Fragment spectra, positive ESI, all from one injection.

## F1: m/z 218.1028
[55.0551,6] = C4H7+
[70.0660,4] = C4H8N+
[72.0815,100] = C4H10N+ valine immonium
[91.0352,4]
[100.0397,17] = C4H6NO2+
[101.0239,37] = C4H5O3+ from *C(=O)CCC(=O)O
[118.0867,9] = C5H12NO2+ from *NC(C(=O)O)C(C)C
[154.0864,39] = C8H12NO2+ loss of CH2O2 + H2O
[166.9453,6]
[172.0967,18] = C8H14NO3+ loss of CH2O2
[184.9572,4]
[194.9436,26]
[196.0669,5]
[200.0921,6] = C9H14NO4+ loss of H2O
[212.9522,7]
Annotation: [M+H]+ of C9H15NO5, probably 2-(3-carboxypropanoylamino)-3-methylbutanoic acid, CC(C)C(NC(=O)CCC(=O)O)C(=O)O. Class: Carboxylic acids and derivatives. Estimated probability 0.71. RT 3.1 min.
Possible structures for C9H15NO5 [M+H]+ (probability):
  2-(3-carboxypropanoylamino)-3-methylbutanoic acid, CC(C)C(NC(=O)CCC(=O)O)C(=O)O: 0.71
  something else: 0.29

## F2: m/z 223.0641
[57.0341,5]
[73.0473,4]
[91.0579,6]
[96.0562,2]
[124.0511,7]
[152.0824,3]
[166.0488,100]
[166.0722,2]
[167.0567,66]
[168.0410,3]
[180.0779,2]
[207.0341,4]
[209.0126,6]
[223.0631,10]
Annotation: Small ions: 124.0511 C5H6N3O+. RT 3.2 min.

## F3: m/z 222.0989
[165.0648,100] = C6H7N5O+•
[166.0726,12] = C6H8N5O+ loss of C3H4O
[222.0989,28] = C9H12N5O2+ precursor
Annotation: Tentatively Isosepiapterin, CCC(=O)C1=Nc2c([nH]c(N)nc2=O)NC1 (C9H11N5O2, [M+H]+). Class: Pteridines and derivatives. Estimated probability 0.54. RT 3.3 min.
Possible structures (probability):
  Isosepiapterin, CCC(=O)C1=Nc2c([nH]c(N)nc2=O)NC1 as [M+H]+: 0.54
  Dihydrobiopterin, CC(O)C(O)C1=Nc2c([nH]c(N)nc2=O)NC1 as [M+H-H2O]+: 0.03
  something else: 0.43

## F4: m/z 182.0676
[69.9233,2]
[80.9457,6]
[113.0464,2]
[116.9666,38]
[126.0779,8]
[137.0460,3]
[139.9825,51]
[153.9369,2]
[154.0726,100] = C5H8N5O+ loss of CO
[156.9978,9]
[158.9772,5]
[182.0675,60] = C6H8N5O2+ precursor
Annotation: Best ion formula, uncertain: C6H8N5O2+. Estimated probability 0.55. RT 3.4 min.
Possible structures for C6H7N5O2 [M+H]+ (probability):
  2-amino-3,5,7,8-tetrahydropteridine-4,6-dione, Nc1nc2c(c(=O)[nH]1)NC(=O)CN2: 0.28
  2,4-diamino-5H-pyrimido[4,5-b][1,4]oxazin-6-one, Nc1nc(N)c2c(n1)OCC(=O)N2: 0.04
  something else: 0.68

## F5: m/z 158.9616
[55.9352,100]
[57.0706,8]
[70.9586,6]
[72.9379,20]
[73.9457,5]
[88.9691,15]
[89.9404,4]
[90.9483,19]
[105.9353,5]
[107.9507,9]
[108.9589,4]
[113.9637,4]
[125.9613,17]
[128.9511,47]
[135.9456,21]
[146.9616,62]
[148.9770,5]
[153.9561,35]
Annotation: Reads as inorganic or metal-containing ion. Estimated probability 0.80. RT 3.4 min.

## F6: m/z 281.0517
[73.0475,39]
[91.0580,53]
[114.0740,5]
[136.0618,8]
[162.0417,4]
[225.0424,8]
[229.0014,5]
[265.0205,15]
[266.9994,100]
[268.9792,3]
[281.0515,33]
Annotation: Reads as siloxane background ion. Estimated probability 0.95. RT 3.6 min.

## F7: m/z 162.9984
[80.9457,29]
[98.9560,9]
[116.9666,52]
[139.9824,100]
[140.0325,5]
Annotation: Reads as inorganic or metal-containing ion. Estimated probability 0.80. RT 3.8 min.

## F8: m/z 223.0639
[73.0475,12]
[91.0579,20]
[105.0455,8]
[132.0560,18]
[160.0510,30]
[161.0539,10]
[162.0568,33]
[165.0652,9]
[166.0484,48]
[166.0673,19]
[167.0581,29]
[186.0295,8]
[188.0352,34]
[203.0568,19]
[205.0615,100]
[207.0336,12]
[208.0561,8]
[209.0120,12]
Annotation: Losses from the precursor: HF to 203.0568. Small ions: 132.0560 C7H6N3+. RT 3.8 min.

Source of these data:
Sample origin: Synechococcus elongatus
Acquired on: Q Exactive HF
Sample: extract: 20% methanol; treatment: CutA protein flow injection; genotype: wild type
Project: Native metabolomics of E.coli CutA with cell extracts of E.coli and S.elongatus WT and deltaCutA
